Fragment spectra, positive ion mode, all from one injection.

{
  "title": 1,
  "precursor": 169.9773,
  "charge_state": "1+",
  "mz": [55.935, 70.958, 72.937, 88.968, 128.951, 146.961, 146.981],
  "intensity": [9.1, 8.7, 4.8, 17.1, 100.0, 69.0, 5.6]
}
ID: Likely inorganic or metal-containing ion. (p = 0.80). Observed at 730 s.

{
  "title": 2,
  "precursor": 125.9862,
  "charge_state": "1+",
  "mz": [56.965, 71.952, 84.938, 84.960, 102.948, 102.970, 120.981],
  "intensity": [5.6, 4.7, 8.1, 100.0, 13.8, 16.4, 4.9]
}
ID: Likely inorganic or metal-containing ion. (p = 0.80). Observed at 730 s.

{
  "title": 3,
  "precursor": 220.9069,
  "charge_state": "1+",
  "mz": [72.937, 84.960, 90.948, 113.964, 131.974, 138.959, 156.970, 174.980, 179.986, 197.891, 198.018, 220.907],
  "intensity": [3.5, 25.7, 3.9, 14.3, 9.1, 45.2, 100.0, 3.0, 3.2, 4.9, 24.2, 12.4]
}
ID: Likely inorganic or metal-containing ion. (p = 0.80). Observed at 730 s.

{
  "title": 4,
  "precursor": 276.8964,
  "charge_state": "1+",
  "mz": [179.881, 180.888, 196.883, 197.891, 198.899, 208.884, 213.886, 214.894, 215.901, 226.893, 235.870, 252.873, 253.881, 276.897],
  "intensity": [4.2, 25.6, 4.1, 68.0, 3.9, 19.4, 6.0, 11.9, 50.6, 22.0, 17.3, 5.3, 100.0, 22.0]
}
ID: Likely inorganic or metal-containing ion. (p = 0.80). Observed at 731 s.

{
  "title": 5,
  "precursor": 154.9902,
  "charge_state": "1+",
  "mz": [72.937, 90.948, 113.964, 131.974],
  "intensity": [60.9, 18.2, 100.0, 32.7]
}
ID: Likely inorganic or metal-containing ion. (p = 0.80). Observed at 733 s.

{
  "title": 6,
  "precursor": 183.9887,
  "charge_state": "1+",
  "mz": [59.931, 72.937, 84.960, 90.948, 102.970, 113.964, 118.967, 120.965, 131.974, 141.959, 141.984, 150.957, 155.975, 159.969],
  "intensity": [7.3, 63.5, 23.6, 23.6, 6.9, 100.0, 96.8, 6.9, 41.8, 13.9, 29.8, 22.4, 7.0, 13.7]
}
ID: Likely inorganic or metal-containing ion. (p = 0.80). Observed at 734 s.

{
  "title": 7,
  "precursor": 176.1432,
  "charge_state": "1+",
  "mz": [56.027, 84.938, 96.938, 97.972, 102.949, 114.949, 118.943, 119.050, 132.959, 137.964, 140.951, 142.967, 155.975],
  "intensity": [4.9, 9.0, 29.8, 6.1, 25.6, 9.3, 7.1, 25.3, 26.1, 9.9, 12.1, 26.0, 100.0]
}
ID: Ion formula probably C12H18N+. A better scan would help confirm this. Some main peaks are unassigned, so the spectrum may be mixed. Observed at 736 s.

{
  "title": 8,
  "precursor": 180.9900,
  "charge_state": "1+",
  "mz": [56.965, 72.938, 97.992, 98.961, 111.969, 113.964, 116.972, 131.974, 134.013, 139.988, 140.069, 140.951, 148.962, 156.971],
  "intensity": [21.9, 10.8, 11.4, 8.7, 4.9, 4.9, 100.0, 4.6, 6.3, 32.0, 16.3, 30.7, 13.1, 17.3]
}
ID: Likely inorganic or metal-containing ion. (p = 0.80). Observed at 737 s.

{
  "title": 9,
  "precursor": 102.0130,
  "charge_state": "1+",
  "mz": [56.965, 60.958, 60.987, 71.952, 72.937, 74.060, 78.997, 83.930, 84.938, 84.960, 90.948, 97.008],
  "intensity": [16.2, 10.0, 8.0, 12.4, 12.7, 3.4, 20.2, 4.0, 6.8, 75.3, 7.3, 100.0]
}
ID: Likely inorganic or metal-containing ion. (p = 0.80). Observed at 740 s.

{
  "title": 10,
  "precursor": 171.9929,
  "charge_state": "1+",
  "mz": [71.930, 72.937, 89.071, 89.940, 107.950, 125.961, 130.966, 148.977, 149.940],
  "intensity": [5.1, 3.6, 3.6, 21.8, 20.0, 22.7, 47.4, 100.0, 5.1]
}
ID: Likely inorganic or metal-containing ion. (p = 0.80). Observed at 741 s.

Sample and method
Sample origin: Rattus
Instrument: Q Exactive
Preparation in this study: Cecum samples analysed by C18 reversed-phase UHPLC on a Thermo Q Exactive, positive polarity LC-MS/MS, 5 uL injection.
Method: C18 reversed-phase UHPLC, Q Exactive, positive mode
Material: cecum
Title: SEED - Rat Cecum
Tags: SEED, CMI, rat, cecum
Repository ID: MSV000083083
